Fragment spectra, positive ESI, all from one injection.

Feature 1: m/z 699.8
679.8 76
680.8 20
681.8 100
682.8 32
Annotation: Reads as inorganic or metal-containing ion. (p = 0.65). tR 5.0 min.

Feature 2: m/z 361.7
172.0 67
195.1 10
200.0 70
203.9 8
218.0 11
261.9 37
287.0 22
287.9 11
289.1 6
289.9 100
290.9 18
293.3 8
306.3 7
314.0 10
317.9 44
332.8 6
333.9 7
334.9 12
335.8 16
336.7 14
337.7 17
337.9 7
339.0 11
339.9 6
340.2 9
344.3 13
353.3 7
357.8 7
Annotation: Reads as inorganic or metal-containing ion. (p = 0.65). tR 18.5 min.

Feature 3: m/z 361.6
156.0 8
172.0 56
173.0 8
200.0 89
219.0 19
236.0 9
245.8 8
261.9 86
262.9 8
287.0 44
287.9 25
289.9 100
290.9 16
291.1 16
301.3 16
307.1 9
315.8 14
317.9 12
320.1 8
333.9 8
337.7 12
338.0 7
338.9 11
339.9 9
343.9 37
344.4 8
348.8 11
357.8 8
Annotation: Reads as inorganic or metal-containing ion. (p = 0.65). tR 18.6 min.

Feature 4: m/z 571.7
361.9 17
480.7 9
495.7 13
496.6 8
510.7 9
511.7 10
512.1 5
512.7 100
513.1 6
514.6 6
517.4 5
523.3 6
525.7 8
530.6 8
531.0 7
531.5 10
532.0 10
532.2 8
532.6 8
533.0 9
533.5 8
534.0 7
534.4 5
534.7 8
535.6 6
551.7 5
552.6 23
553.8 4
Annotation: Reads as inorganic or metal-containing ion. (p = 0.65). tR 18.8 min.

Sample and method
Organism or sample type: Fungi
Instrument: amaZon X
Study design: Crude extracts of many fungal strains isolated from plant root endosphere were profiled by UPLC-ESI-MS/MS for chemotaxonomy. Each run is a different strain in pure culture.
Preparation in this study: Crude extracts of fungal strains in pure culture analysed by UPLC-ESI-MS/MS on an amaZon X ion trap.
Run details: setting: root endosphere isolate; method: UPLC-ESI-MS/MS, amaZon X; material: crude extract of pure fungal culture
Data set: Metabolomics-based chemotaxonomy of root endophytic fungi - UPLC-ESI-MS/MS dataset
Tags: Endophytes, Fungi
